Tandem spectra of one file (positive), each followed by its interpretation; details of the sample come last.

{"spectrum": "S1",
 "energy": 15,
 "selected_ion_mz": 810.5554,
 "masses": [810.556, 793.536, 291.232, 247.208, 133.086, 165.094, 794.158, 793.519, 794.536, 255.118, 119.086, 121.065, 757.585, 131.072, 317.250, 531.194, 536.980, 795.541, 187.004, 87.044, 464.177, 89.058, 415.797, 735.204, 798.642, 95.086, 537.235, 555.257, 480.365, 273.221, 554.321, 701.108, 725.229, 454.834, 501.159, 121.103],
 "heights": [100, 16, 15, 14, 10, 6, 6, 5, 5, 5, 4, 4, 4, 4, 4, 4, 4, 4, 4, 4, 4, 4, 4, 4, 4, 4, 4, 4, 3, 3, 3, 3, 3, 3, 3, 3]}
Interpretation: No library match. No confident formula. Fragments with one fitting formula: 89.058 C4H9O2+, 87.044 C4H7O2+. Commonly read as 89.058 (polyethylene glycol unit), though other structures fit. Retention 20.6 min.

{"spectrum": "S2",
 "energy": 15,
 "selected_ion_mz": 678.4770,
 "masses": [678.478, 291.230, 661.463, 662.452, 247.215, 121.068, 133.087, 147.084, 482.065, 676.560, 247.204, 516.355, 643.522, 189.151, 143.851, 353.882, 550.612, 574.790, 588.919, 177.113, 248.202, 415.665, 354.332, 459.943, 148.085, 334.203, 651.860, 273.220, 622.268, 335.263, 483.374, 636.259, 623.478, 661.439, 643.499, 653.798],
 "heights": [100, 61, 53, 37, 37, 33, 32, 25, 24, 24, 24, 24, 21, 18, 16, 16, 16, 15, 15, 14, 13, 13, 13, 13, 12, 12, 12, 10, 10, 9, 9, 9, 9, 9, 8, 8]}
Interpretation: Tentative composition C35H68NO11+. Retention 20.6 min.

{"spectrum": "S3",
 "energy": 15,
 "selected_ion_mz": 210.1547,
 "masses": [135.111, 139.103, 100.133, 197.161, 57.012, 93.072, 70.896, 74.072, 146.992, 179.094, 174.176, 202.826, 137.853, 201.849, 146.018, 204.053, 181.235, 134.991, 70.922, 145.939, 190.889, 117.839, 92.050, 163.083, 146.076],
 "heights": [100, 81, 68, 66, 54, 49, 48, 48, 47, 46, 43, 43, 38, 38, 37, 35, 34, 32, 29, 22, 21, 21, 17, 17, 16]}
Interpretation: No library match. No confident formula. Fragments with one fitting formula: 135.111 C5H15N2O2+, 74.072 C2H8N3+. Retention 20.6 min.

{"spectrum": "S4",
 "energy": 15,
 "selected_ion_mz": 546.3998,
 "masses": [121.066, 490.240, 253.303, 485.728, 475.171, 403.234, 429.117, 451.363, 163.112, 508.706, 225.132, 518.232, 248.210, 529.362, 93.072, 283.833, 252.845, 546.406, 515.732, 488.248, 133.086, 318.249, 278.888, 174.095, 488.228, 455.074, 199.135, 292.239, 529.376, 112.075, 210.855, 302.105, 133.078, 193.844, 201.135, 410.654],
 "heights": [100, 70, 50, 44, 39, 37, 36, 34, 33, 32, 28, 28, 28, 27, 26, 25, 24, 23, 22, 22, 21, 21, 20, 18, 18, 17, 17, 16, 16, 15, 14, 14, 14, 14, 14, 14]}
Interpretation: Tentative composition C29H56NO8+. This spectrum alone may not be enough to confirm it. Much of the strong signal is not assigned to this ion. Retention 20.6 min.

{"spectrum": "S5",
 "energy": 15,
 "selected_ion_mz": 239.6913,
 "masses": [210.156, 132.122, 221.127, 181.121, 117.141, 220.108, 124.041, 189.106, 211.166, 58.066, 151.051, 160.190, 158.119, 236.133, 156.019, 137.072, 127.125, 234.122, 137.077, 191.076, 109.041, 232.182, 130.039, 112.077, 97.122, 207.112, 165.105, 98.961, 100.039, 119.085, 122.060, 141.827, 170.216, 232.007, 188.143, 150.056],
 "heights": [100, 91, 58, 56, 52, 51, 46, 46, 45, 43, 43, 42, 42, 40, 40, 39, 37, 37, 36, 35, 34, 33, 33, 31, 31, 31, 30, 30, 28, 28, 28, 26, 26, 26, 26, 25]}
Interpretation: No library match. No confident formula. Retention 20.7 min.

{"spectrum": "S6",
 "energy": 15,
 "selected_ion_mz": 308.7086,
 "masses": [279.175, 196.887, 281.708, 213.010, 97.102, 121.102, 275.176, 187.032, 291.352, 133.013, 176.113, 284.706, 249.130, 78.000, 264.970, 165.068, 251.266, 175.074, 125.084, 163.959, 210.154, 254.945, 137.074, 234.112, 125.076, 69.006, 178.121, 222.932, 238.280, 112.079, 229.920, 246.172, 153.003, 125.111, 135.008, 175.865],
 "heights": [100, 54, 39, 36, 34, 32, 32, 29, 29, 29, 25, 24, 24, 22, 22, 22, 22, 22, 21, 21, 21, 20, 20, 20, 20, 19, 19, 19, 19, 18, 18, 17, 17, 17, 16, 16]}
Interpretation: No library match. No confident formula. Fragments with one fitting formula: 97.102 C7H13+, 69.006 C2HN2O+. The spectrum may be mixed. Retention 20.8 min.

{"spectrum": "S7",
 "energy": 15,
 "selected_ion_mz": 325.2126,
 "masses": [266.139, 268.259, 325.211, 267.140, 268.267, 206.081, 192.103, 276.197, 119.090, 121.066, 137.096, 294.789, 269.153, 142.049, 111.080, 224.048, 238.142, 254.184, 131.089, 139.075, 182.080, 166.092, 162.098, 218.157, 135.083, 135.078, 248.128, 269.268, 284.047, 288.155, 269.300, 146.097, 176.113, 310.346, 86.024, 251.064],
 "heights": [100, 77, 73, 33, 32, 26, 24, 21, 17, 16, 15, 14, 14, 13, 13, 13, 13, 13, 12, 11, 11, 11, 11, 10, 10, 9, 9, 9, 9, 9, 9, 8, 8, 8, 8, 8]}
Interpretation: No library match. No confident formula. Precursor loses C3H9N to 266.139. Fragments with one fitting formula: 86.024 C3H4NO2+. Retention 20.8 min.

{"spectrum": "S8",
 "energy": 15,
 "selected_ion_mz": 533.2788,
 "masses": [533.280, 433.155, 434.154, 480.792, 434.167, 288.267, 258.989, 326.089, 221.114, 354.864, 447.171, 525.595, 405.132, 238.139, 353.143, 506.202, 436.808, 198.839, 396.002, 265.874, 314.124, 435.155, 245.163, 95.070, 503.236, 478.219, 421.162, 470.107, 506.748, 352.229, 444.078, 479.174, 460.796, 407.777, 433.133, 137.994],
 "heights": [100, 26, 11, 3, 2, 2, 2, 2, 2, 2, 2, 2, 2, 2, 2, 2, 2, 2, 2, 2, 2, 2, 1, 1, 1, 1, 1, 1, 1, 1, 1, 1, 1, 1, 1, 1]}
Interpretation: Likely formula C35H36N2O3 ([M+H]+, ion C35H37N2O3+). Likely class: Benzopyrans. Estimated probability 0.80. Retention 20.8 min.
Peak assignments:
221.114 = C13H17O3+
245.163 = C15H21N2O+
352.229 = C23H30NO2+
433.155 = C28H21N2O3+
447.171 = C29H23N2O3+ (loss of C6H14)
503.236 = C33H31N2O3+ (loss of C2H6)
533.280 = C35H37N2O3+ precursor
Chance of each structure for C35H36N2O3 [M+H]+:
2-Anilino-3-methyl-6-(dibutylamino)fluoran, CCCCN(CCCC)c1ccc2c(c1)Oc1cc(C)c(Nc3ccccc3)cc1C21OC(=O)c2ccccc21: 21%
CCCCCCN(CC)c1ccc2c(c1)Oc1cc(C)c(Nc3ccccc3)cc1C21OC(=O)c2ccccc21: 13%
CCN(CCCC(C)C)c1ccc2c(c1)Oc1cc(C)c(Nc3ccccc3)cc1C21OC(=O)c2ccccc21 (in silico): 3%
none of these: 63%

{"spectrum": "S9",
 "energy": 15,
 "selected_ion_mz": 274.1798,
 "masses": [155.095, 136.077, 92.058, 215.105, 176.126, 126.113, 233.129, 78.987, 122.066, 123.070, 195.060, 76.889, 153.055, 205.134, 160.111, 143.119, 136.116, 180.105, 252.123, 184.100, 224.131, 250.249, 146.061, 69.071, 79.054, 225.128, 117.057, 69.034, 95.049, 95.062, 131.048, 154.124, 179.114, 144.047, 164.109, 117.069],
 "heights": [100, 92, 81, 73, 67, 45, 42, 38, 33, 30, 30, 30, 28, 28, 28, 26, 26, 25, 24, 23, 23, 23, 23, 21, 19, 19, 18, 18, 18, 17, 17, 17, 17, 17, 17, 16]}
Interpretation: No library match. No confident formula. Precursor loses C3H9N to 215.105. Fragments with one fitting formula: 69.071 C5H9+. The spectrum may be mixed. Retention 20.8 min.

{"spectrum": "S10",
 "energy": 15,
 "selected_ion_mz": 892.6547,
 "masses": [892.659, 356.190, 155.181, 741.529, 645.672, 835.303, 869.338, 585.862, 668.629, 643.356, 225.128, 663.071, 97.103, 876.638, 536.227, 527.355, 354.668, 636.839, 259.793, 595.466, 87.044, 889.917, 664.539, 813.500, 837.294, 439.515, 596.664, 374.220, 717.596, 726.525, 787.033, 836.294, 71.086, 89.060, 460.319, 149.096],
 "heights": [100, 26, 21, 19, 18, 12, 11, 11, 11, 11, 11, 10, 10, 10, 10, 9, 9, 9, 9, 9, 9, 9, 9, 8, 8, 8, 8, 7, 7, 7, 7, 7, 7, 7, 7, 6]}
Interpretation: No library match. No confident formula. Fragments with one fitting formula: 89.060 C4H9O2+, 87.044 C4H7O2+, 71.086 C5H11+. Commonly read as 89.060 (polyethylene glycol unit), though other structures fit. Retention 21.0 min.

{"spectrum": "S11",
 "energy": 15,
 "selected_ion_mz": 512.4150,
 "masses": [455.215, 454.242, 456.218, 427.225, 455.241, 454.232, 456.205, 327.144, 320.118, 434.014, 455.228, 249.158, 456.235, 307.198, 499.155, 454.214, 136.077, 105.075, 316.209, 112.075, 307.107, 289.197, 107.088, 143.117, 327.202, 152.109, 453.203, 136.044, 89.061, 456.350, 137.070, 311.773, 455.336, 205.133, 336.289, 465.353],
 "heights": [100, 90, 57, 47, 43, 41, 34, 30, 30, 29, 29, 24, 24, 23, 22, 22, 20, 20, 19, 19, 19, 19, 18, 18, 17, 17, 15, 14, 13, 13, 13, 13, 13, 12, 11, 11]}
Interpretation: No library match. No confident formula. Precursor loses C4H8 to 456.350. Fragments with one fitting formula: 89.061 C4H9O2+. Retention 21.1 min.

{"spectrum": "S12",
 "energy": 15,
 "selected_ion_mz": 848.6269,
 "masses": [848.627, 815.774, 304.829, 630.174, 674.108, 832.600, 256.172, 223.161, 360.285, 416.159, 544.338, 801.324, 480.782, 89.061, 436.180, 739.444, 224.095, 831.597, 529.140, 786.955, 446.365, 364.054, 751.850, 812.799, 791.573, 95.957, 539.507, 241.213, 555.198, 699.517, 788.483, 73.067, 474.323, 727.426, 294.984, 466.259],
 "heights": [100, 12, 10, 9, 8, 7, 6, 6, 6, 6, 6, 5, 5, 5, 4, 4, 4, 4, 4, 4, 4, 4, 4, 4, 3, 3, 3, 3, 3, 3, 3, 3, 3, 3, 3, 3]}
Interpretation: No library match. No confident formula. Precursor loses NH3 to 831.597. Fragments with one fitting formula: 89.061 C4H9O2+. Commonly read as 89.061 (polyethylene glycol unit), though other structures fit. Retention 21.1 min.

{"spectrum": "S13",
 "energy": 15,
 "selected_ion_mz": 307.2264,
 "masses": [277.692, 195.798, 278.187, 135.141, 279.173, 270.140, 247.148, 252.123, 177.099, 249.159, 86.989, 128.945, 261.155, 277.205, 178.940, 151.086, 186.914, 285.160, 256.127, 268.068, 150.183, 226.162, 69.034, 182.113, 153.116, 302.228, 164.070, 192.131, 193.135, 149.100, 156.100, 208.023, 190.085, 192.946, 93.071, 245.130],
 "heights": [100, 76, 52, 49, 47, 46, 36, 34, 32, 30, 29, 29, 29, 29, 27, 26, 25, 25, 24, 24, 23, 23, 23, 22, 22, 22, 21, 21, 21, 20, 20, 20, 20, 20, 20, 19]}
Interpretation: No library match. No confident formula. Fragments with one fitting formula: 93.071 C7H9+. The spectrum may be mixed. Retention 21.1 min.

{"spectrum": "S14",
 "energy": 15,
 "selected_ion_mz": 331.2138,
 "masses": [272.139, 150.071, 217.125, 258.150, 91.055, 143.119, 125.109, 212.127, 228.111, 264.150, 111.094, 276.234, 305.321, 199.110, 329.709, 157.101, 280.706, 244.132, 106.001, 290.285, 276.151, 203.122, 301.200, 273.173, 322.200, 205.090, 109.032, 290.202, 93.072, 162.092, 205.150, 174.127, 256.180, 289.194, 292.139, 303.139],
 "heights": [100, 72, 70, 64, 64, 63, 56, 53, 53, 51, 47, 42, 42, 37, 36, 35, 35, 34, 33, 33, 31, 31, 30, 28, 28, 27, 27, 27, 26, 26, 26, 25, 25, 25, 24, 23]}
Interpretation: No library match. No confident formula. Precursor loses C3H9N to 272.139. The spectrum may be mixed. Retention 21.2 min.

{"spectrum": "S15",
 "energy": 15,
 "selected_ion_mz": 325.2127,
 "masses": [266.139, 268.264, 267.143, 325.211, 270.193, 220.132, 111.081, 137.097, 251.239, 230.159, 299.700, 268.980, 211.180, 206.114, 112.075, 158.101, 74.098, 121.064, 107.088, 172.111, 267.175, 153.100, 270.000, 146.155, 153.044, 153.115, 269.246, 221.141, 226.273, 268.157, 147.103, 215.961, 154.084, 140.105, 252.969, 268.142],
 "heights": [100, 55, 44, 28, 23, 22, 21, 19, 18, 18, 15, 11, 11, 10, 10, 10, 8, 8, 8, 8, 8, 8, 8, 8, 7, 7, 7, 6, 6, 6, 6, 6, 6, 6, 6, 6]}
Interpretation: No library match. No confident formula. Precursor loses C3H9N to 266.139. Fragments with one fitting formula: 137.097 C9H13O+. Retention 21.2 min.

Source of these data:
Instrument: Waters SYNAPT G2-S
